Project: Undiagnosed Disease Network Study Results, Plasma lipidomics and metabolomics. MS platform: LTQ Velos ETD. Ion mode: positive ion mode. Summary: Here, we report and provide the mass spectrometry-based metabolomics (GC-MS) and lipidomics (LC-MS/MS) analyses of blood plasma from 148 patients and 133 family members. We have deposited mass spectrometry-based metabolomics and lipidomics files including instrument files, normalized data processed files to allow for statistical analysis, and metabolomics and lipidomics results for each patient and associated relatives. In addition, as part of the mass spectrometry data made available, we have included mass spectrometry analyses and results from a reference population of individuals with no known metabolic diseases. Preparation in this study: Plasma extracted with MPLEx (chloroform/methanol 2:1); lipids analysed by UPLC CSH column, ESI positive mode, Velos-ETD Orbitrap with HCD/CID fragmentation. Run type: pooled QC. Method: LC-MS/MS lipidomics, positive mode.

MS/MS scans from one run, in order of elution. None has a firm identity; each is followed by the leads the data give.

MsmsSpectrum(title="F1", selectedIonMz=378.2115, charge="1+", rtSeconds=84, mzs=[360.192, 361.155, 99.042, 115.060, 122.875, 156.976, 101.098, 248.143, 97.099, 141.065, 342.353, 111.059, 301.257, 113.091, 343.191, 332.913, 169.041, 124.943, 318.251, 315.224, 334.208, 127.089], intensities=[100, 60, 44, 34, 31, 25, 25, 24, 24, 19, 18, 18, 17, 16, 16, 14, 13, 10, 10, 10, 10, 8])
Best ion formula, uncertain: C17H32NO8+. This scan alone may not settle the call. Some main peaks are unassigned, so the spectrum may be mixed.

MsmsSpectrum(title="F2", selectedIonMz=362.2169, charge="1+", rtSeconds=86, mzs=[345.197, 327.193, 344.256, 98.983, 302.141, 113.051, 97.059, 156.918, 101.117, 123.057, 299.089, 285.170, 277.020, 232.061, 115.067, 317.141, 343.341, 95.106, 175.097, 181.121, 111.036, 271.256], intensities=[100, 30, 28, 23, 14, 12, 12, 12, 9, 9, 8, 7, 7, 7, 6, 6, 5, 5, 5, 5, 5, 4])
Best ion formula, uncertain: C17H32NO7+. This scan alone may not settle the call. Some main peaks are unassigned, so the spectrum may be mixed.

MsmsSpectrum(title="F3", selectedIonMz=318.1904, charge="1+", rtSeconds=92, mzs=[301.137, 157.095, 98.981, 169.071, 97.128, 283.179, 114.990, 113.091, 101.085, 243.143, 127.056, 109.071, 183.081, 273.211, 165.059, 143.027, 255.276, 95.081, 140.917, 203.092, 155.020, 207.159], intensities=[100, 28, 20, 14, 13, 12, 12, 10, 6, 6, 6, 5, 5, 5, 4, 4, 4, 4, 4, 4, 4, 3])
The ion is C15H28NO6+. This scan alone may not settle the call. Some main peaks are unassigned, so the spectrum may be mixed.

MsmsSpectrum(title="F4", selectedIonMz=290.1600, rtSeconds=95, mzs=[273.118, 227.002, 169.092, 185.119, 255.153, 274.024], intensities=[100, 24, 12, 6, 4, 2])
Best ion formula, uncertain: C13H24NO6+. This scan alone may not settle the call. Some main peaks are unassigned, so the spectrum may be mixed.

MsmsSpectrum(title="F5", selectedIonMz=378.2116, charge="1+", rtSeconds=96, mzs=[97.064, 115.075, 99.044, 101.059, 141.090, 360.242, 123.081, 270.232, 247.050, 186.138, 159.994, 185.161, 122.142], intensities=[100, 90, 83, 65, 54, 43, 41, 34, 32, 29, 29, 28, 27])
Best ion formula, uncertain: C17H32NO8+. This scan alone may not settle the call.
Peak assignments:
- 141.090 C8H13O2+
- 123.081 C8H11O+
- 115.075 C6H11O2+
- 101.059 C5H9O2+
- 99.044 C5H7O2+
- 97.064 C6H9O+

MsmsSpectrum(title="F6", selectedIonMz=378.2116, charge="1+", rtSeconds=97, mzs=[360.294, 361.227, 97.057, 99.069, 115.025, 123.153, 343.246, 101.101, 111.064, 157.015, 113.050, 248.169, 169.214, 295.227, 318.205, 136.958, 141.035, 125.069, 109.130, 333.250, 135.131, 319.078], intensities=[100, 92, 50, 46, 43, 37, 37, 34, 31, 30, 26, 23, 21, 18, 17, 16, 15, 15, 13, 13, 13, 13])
Best ion formula, uncertain: C17H32NO8+. This scan alone may not settle the call. Some main peaks are unassigned, so the spectrum may be mixed.

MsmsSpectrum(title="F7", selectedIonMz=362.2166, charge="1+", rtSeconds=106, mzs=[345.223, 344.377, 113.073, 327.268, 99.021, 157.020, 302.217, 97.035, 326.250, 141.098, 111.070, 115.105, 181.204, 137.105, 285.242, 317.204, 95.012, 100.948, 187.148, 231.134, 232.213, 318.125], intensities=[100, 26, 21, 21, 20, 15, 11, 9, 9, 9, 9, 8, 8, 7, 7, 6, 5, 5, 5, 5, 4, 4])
The ion is C17H32NO7+. This scan alone may not settle the call. Some main peaks are unassigned, so the spectrum may be mixed.

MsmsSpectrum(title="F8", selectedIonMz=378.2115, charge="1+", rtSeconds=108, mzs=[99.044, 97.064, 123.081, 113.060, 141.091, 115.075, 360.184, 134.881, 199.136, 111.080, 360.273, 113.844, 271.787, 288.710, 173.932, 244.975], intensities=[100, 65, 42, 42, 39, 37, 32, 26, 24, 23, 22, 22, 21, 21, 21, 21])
Best ion formula, uncertain: C17H32NO8+. This spectrum alone may not be enough to confirm it.
Peak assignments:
- 199.136 C14H17N+•
- 141.091 C8H13O2+
- 123.081 C8H11O+
- 115.075 C6H11O2+
- 113.060 C6H9O2+
- 111.080 C7H11O+
- 99.044 C5H7O2+
- 97.064 C6H9O+

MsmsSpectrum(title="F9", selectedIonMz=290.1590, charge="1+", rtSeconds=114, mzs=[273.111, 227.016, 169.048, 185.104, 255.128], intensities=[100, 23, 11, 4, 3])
The ion is C13H24NO6+. This scan alone may not settle the call. Some main peaks are unassigned, so the spectrum may be mixed.

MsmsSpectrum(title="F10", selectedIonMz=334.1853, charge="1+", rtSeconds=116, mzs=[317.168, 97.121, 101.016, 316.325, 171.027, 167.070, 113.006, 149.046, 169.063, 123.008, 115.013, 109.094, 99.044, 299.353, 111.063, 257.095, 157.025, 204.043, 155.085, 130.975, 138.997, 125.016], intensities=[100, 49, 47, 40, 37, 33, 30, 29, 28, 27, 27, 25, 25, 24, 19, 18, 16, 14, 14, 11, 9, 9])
By mass alone: 99.044 C5H7O2+. Formula: undetermined. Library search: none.

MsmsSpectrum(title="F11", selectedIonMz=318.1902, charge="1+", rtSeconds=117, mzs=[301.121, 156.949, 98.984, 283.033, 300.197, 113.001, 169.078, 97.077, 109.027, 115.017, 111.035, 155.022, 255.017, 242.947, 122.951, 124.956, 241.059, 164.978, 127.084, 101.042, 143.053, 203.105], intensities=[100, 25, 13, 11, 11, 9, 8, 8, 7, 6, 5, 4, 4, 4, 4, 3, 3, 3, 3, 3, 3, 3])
The ion is C15H28NO6+. This scan alone may not settle the call. Some main peaks are unassigned, so the spectrum may be mixed.

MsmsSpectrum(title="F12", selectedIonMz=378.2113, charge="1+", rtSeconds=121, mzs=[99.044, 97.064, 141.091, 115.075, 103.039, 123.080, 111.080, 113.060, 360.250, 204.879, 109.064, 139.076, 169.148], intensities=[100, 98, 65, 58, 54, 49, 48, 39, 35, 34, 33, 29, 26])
Best ion formula, uncertain: C17H32NO8+. This spectrum alone may not be enough to confirm it.
Peak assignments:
- 141.091 C8H13O2+
- 123.080 C8H11O+
- 115.075 C6H11O2+
- 113.060 C6H9O2+
- 111.080 C7H11O+
- 109.064 C7H9O+
- 103.039 C4H7O3+
- 99.044 C5H7O2+
- 97.064 C6H9O+

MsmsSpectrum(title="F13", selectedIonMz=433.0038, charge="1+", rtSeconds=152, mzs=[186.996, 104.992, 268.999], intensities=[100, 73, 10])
Likely salt cluster ion: C10H15O10Na6+.

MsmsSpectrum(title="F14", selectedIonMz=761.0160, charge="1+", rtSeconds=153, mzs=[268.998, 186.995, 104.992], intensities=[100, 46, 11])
Likely salt cluster ion: C18H27O18Na10+.

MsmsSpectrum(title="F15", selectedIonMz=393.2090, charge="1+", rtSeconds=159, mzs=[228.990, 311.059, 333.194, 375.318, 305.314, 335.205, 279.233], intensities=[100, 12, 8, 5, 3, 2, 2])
Best ion formula, uncertain: C16H34NaO9+. Another ion of the same compound would help confirm this. Some main peaks are unassigned, so the spectrum may be mixed.

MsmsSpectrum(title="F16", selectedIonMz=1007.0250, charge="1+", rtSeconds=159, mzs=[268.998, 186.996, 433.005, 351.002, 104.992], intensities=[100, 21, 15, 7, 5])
Likely salt cluster ion: C24H36O24Na13+.

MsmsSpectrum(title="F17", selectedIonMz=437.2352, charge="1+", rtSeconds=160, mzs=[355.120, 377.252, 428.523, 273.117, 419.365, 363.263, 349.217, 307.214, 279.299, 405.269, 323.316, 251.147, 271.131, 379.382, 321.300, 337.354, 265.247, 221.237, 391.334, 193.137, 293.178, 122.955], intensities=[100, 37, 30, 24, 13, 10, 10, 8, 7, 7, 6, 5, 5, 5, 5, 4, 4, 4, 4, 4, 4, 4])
Best ion formula, uncertain: C18H38NaO10+. Another ion of the same compound would help confirm this. Some main peaks are unassigned, so the spectrum may be mixed.

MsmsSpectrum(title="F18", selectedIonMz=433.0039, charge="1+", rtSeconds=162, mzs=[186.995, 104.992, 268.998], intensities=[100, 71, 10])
Likely salt cluster ion: C10H15O10Na6+.

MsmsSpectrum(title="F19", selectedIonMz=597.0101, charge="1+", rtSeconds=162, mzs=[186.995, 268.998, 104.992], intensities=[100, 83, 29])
Likely salt cluster ion: C14H21O14Na8+.

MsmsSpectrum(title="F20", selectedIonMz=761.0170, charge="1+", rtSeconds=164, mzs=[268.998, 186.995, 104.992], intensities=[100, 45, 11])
Likely salt cluster ion: C18H27O18Na10+.

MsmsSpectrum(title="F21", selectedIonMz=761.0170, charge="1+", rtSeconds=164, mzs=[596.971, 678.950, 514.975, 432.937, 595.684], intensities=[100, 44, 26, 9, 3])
Likely salt cluster ion: C18H27O18Na10+. This scan alone may not settle the call.

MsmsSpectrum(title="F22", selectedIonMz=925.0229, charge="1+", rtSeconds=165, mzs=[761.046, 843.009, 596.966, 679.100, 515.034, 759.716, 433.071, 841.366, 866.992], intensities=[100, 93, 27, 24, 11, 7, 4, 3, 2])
Likely salt cluster ion: C22H33O22Na12+. This scan alone may not settle the call.
